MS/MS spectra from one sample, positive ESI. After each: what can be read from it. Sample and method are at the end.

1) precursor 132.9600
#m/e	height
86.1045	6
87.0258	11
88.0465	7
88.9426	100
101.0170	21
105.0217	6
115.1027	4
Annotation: Likely inorganic or metal-containing ion. This scan alone may not settle the call. Estimated probability 0.78. It comes off at 20.0 min.

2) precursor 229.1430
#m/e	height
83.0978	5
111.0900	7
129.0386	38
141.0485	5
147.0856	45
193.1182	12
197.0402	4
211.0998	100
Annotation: Tentative composition C12H21O4+. This scan alone may not settle the call. Much of the strong signal is not assigned to this ion. It comes off at 20.0 min.

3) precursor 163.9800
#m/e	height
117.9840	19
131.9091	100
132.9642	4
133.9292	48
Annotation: Likely inorganic or metal-containing ion. This scan alone may not settle the call. Estimated probability 0.78. It comes off at 20.0 min.

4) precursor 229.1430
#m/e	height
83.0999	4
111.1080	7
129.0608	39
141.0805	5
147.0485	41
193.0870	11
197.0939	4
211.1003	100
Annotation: Tentative composition C12H21O4+. This scan alone may not settle the call. Much of the strong signal is not assigned to this ion. It comes off at 20.0 min.

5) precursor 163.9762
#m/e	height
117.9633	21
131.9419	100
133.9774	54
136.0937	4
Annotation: Likely inorganic or metal-containing ion. This scan alone may not settle the call. Estimated probability 0.68. It comes off at 20.0 min.

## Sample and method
Organism or sample type: Homo sapiens
MS platform: LTQ Orbitrap Velos (Thermo Scientific)
Study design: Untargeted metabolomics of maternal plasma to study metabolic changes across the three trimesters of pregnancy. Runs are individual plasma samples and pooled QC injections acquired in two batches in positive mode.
This injection: material: maternal plasma
Project: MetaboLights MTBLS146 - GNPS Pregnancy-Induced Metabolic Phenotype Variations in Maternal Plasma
Tags: Homo sapiens
Repository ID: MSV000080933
